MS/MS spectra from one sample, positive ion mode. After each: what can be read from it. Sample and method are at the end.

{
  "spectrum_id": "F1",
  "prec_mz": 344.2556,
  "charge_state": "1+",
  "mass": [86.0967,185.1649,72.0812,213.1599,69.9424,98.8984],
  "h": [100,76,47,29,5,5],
  "assignment": ["C5H12N+","C10H21N2O+","C4H10N+","C11H21N2O2+","",""]
}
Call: [M+H]+ of C17H33N3O4; a weak lead is Val-Leu-Ile, CCC(C)C(NC(=O)C(CC(C)C)NC(=O)C(N)C(C)C)C(=O)O or something close to it. Likely class: Polypeptides. Elutes at 172 s.
Possible structures for C17H33N3O4 [M+H]+ (probability): 0.06 Val-Ile-Ile, CCC(C)C(NC(=O)C(NC(=O)C(N)C(C)C)C(C)CC)C(=O)O | 0.04 Val-Ile-Leu, CCC(C)C(NC(=O)C(N)C(C)C)C(=O)NC(CC(C)C)C(=O)O | 0.03 Val-Leu-Ile, CCC(C)C(NC(=O)C(CC(C)C)NC(=O)C(N)C(C)C)C(=O)O | 0.87 none of these

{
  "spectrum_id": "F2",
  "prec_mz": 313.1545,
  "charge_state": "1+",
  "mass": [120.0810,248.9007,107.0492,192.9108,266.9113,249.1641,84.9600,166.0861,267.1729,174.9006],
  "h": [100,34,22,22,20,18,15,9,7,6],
  "assignment": ["C8H10N+","","C7H7O+","","","","","C9H12NO2+","",""]
}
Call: Likely Phe-Phe, NC(Cc1ccccc1)C(=O)NC(Cc1ccccc1)C(=O)O or a close isomer (C18H20N2O3, [M+H]+). Likely class: Carboxylic acids and derivatives. Elutes at 174 s.
Possible structures for C18H20N2O3 [M+H]+ (probability): 0.77 Phe-Phe, NC(Cc1ccccc1)C(=O)NC(Cc1ccccc1)C(=O)O | 0.23 none of these

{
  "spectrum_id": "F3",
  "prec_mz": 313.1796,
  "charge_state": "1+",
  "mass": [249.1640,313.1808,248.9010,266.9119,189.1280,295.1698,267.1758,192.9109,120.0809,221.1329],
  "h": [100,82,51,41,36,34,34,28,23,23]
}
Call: Neutral losses: H2O to 295.1698, CH2O2 + H2O to 249.1640. By mass alone: 120.0809 C8H10N+. Elutes at 175 s.

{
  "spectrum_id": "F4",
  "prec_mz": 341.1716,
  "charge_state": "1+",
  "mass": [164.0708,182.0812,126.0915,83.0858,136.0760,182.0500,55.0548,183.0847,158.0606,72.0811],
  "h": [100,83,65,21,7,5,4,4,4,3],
  "assignment": ["C9H10NO2+","C9H12NO3+","C7H12NO+","C6H11+","C8H10NO+","","C4H7+","","",""]
}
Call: Tentative composition C16H25N2O6+. A better scan would help confirm this. Elutes at 176 s.

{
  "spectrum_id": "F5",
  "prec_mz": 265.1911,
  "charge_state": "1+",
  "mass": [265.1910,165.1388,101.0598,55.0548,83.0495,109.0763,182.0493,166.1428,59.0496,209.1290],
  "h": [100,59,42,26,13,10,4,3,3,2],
  "assignment": ["C15H25N2O2+ precursor","C10H17N2+","C5H9O2+","C4H7+","C5H7O+","C6H9N2+","","","C3H7O+",""]
}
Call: Tentative composition C15H25N2O2+. Elutes at 177 s.

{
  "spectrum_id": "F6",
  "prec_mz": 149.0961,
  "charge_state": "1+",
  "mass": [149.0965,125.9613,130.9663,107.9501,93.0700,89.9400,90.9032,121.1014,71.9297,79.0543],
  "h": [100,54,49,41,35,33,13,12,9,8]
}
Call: Ion formula C10H13O+; adduct and structure open. A better scan would help confirm this. Elutes at 178 s.

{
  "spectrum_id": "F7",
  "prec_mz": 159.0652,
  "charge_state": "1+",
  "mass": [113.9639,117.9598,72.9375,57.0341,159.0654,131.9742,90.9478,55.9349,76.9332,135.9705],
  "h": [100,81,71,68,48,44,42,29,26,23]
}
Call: Tentative composition C7H11O4+. A better scan would help confirm this. Some main peaks are unassigned, so the spectrum may be mixed. Elutes at 179 s.

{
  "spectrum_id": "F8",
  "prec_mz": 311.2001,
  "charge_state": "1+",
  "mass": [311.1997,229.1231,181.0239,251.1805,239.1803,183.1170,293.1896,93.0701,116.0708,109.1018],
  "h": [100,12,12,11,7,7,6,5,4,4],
  "assignment": ["C21H27O2+ precursor","C15H17O2+ loss of C6H10","","C19H23+ loss of C2H4O2","C18H23+ loss of C3H4O2","C14H15+","C21H25O+ loss of H2O","C7H9+","","C8H13+"]
}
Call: Ion formula C21H27O2+; adduct and structure open. A better scan would help confirm this. Elutes at 179 s.

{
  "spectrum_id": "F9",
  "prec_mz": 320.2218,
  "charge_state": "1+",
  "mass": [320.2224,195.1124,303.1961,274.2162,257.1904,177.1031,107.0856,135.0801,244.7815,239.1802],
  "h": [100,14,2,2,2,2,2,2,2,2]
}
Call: Tentative composition C19H30NO3+. Elutes at 180 s.

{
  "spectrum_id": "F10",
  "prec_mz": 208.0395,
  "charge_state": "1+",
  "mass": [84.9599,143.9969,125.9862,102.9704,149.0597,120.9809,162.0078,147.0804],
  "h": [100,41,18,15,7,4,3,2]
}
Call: Reads as calcium adduct ion (CaC7H10N3O2+). Elutes at 181 s.

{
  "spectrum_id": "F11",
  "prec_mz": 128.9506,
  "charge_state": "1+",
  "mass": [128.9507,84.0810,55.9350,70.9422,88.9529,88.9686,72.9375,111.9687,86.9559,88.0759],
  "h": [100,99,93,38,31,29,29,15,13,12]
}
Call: Reads as inorganic or metal-containing ion. Elutes at 182 s.

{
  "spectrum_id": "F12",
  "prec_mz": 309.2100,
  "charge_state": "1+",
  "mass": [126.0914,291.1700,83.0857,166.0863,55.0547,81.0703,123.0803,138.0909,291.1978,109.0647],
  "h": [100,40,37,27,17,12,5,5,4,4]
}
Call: By mass alone: 83.0857 C6H11+, 81.0703 C6H9+, 55.0547 C4H7+. Elutes at 184 s.

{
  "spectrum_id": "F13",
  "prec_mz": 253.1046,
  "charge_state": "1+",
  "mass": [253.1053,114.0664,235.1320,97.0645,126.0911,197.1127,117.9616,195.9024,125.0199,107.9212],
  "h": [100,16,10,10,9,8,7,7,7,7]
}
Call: Tentative composition C11H18NaO5+. This ion alone may not settle the call. Elutes at 185 s.

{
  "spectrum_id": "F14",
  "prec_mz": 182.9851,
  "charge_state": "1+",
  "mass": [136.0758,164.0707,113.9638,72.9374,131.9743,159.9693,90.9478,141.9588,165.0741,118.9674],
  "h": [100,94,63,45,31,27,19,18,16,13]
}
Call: Reads as iron adduct ion (FeC5H7N2O2+). A better scan would help confirm this. Elutes at 185 s.

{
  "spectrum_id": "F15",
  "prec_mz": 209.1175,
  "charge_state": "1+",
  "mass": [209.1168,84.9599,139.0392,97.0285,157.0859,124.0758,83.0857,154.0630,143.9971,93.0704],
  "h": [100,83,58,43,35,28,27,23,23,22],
  "assignment": ["C12H17O3+ precursor","","C7H7O3+ loss of C5H10","C5H5O2+","C8H13O3+ loss of C4H4","","C6H11+","C8H10O3+•","","C7H9+"]
}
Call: Ion formula C12H17O3+; adduct and structure open. Elutes at 186 s.

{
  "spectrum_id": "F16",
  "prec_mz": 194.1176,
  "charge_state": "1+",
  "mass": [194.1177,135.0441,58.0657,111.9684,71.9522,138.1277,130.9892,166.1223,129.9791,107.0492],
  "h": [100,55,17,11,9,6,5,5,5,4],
  "assignment": ["C11H16NO2+ precursor","C8H7O2+ loss of C3H9N","C3H8N+","","","C9H16N+ loss of C2O2","","C10H16NO+ loss of CO","","C7H7O+ loss of C4H9NO"]
}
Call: Ion C11H16NO2+, likely [M]+ of C11H16NO2; structure open. Elutes at 186 s.
Possible structures for C11H16NO2 [M]+ (probability): 0.48 (4-carboxyphenyl)methyl-trimethylazanium, C[N+](C)(C)Cc1ccc(C(=O)O)cc1 | 0.03 (3-carboxyphenyl)methyl-trimethylazanium, C[N+](C)(C)Cc1cccc(C(=O)O)c1 | 0.49 none of these

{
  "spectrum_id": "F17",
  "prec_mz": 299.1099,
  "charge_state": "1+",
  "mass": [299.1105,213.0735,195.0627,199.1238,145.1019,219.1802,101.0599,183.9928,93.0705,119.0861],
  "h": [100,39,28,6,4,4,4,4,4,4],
  "assignment": ["C12H20NaO7+ precursor","C8H14NaO5+ loss of C4H6O2","C8H12NaO4+","","C11H13+","","C5H9O2+","","C7H9+","C9H11+"]
}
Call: Tentatively 3R-[3R-(3R-Hydroxybutyryloxy)-butyryloxy)buteric acid, CC(O)CC(=O)OC(C)CC(=O)OC(C)CC(=O)O (C12H20O7, [M+Na]+). Elutes at 187 s.
Possible structures for C12H20O7 [M+Na]+ (probability): 0.67 3R-[3R-(3R-Hydroxybutyryloxy)-butyryloxy)buteric acid, CC(O)CC(=O)OC(C)CC(=O)OC(C)CC(=O)O | 0.33 none of these

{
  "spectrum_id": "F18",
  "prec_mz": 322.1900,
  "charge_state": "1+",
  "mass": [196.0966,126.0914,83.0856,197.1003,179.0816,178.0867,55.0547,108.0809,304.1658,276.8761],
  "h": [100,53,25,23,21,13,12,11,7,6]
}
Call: By mass alone: 126.0914 C7H12NO+, 108.0809 C7H10N+, 83.0856 C6H11+, 55.0547 C4H7+. Elutes at 187 s.

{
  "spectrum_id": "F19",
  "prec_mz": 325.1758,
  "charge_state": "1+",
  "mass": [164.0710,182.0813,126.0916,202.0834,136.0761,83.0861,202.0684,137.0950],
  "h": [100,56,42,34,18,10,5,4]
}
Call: Tentative composition C19H26NaO3+. This ion alone may not settle the call. Some main peaks are unassigned, so the spectrum may be mixed. Elutes at 189 s.

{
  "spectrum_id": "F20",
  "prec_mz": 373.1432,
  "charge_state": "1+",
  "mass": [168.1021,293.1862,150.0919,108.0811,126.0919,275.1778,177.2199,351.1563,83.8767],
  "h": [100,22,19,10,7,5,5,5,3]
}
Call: Tentative formulas, best first: C16H25N2O6S+, score 0.08. Neutral losses: SO3 to 293.1862. By mass alone: 150.0919 C9H12NO+, 126.0919 C7H12NO+, 108.0811 C7H10N+. Elutes at 190 s.

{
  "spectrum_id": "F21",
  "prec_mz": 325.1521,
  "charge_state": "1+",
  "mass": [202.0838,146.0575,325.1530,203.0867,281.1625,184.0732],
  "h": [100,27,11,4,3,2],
  "assignment": ["C10H13NNaO2+","C7H9NNaO+","C17H22N2NaO3+ precursor","","",""]
}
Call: Ion C17H22N2NaO3+, likely [M+Na]+ of C17H22N2O3; structure open. Elutes at 191 s.

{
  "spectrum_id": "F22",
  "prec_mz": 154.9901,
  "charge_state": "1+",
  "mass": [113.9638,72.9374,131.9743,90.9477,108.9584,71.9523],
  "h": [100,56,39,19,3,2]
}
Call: Reads as inorganic or metal-containing ion. Elutes at 193 s.

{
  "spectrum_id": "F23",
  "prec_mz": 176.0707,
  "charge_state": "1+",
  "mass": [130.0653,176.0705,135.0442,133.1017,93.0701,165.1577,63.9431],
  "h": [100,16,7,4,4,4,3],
  "assignment": ["C9H8N+ indolylmethyl (quinolinium)","C10H10NO2+ precursor","C8H7O2+ loss of C2H3N","","","",""]
}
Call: Likely Indole-3-acetic acid, O=C(O)Cc1c[nH]c2ccccc12 (C10H9NO2, [M+H]+). Likely class: Indoles and derivatives. Elutes at 194 s.
Possible structures for C10H9NO2 [M+H]+ (probability): 0.75 Indole-3-acetic acid, O=C(O)Cc1c[nH]c2ccccc12 | 0.25 none of these

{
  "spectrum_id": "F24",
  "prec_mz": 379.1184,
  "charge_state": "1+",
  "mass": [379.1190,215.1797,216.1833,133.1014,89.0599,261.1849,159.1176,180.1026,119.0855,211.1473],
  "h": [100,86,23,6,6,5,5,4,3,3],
  "assignment": ["C17H24NaO6S+ precursor","C16H23+","","C10H13+","C4H9O2+","","C12H15+","","",""]
}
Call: Ion C17H24NaO6S+, likely [M+Na]+ of C17H24O6S; structure open. This ion alone may not settle the call. Elutes at 195 s.

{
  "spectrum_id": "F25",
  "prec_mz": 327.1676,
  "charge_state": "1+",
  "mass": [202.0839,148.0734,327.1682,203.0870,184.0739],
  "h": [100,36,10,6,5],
  "assignment": ["C10H13NNaO2+","C7H11NNaO+","C17H24N2NaO3+ precursor","","C10H11NNaO+"]
}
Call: Tentative composition C17H24N2NaO3+. Elutes at 196 s.

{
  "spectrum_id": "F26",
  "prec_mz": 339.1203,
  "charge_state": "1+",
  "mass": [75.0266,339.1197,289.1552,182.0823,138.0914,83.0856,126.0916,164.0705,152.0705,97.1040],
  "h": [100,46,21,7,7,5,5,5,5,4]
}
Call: Ion formula C18H20NaO5+; adduct and structure open. This ion alone may not settle the call. Some main peaks are unassigned, so the spectrum may be mixed. Elutes at 197 s.

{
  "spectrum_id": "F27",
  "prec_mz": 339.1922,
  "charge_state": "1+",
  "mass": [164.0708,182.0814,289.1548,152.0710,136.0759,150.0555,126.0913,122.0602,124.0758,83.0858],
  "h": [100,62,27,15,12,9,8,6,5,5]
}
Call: Ion formula C20H28NaO3+; adduct and structure open. This ion alone may not settle the call. Some main peaks are unassigned, so the spectrum may be mixed. Elutes at 198 s.

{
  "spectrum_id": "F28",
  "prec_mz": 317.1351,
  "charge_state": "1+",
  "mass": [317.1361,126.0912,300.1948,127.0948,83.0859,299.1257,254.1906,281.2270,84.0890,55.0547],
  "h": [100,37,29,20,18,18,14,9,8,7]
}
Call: Tentative composition C16H22NaO5+. A better scan would help confirm this. Elutes at 199 s.

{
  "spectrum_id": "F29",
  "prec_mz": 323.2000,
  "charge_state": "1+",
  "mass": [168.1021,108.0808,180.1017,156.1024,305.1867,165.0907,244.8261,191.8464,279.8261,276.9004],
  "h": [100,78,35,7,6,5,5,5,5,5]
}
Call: By mass alone: 108.0808 C7H10N+. Elutes at 200 s.

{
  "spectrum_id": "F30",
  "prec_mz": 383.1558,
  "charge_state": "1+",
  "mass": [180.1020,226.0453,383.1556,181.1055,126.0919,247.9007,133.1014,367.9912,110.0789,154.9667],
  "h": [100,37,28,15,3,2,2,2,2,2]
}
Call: Tentative formulas, best first: C16H23N4O7+, score 0.30. Elutes at 200 s.

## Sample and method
Sample origin: Rattus norvegicus
MS platform: Q Exactive
Study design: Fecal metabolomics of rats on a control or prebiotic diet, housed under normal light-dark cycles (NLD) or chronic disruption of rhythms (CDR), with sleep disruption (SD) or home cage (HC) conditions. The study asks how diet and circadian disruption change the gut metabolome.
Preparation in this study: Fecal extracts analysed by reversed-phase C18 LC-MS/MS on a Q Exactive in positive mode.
Setting: normal light-dark cycle
Treatment: control diet
Material: feces
Dataset: ONR Primary - Rat - fecal
Keywords: ONR, Stool, metabolomics, sleep, GNPS
